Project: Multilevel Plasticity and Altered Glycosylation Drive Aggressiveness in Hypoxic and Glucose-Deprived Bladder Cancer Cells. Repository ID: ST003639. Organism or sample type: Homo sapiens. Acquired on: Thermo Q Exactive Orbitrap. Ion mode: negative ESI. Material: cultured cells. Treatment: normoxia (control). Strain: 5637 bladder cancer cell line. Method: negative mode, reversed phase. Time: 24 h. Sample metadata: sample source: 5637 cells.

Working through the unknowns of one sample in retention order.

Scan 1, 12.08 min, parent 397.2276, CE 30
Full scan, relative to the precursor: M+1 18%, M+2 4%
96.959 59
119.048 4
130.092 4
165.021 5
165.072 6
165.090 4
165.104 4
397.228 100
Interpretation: Ion formula probably C18H37O7S-. This scan alone may not settle the call.

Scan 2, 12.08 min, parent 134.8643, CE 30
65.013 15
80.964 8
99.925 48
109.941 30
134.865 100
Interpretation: Reads as inorganic or metal-containing ion. (p = 0.80) The spectrum may be mixed.

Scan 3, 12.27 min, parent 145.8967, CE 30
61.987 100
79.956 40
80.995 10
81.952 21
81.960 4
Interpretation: Reads as inorganic or metal-containing ion. (p = 0.80) The spectrum may be mixed.

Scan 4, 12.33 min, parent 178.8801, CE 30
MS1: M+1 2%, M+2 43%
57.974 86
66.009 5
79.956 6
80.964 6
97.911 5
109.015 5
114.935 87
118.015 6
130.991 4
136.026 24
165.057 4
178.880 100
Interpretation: Reads as inorganic or metal-containing ion. (p = 0.80)

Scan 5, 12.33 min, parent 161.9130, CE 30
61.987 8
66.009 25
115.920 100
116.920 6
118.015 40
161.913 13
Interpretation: Reads as inorganic or metal-containing ion. (p = 0.80)

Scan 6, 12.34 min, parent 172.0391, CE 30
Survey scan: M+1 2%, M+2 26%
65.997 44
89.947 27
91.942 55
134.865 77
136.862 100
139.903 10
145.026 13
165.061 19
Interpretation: Reads as inorganic or metal-containing ion. (p = 0.80)

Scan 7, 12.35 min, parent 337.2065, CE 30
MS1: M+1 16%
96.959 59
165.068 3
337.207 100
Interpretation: Ion formula probably C16H33O5S-. This scan alone may not settle the call.

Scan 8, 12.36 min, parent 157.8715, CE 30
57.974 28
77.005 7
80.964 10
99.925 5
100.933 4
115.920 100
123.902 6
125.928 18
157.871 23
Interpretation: Reads as inorganic or metal-containing ion. (p = 0.80)

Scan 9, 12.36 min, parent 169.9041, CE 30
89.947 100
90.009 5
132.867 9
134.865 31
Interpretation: Reads as inorganic or metal-containing ion. (p = 0.80) The spectrum may be mixed.

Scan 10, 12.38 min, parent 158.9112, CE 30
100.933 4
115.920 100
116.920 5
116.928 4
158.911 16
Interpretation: Reads as inorganic or metal-containing ion. (p = 0.80) The spectrum may be mixed.

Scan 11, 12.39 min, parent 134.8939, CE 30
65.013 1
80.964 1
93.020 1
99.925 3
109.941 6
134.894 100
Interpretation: Reads as inorganic or metal-containing ion. (p = 0.80)

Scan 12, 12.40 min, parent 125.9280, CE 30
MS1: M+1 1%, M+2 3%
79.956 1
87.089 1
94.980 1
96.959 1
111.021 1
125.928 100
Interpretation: Reads as inorganic or metal-containing ion. (p = 0.65)

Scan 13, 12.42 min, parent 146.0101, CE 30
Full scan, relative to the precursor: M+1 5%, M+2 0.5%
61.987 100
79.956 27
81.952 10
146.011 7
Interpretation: Reads as inorganic or metal-containing ion. (p = 0.80)

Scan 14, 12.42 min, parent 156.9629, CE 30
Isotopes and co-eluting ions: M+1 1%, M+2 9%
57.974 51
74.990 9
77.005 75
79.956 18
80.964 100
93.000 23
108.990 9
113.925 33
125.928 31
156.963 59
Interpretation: Reads as inorganic or metal-containing ion. (p = 0.80)

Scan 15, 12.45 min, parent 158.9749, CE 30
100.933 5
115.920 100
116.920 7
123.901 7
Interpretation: Reads as inorganic or metal-containing ion. (p = 0.80) The spectrum may be mixed.
